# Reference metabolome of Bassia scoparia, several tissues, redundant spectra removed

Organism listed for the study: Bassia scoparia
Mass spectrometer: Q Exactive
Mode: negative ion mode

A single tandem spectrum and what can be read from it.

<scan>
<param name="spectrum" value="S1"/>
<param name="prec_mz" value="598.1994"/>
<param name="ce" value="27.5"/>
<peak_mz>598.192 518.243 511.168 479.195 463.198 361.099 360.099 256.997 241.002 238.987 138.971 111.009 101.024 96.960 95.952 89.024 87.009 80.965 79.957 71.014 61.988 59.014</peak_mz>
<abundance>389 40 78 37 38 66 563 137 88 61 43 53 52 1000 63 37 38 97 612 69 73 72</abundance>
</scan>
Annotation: Tentative formulas, best first: C31H31F3N3O4S- 0.61. Top candidate: [M-H]- of C31H32F3N3O4S. Assuming C31H31F3N3O4S-: assigned ions: 518.243 C31H31F3N3O-, 101.024 C4H5O3-, 96.960 HO4S-, 80.965 HO3S-, 71.014 C3H3O2-, 59.014 C2H3O2-. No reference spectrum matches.
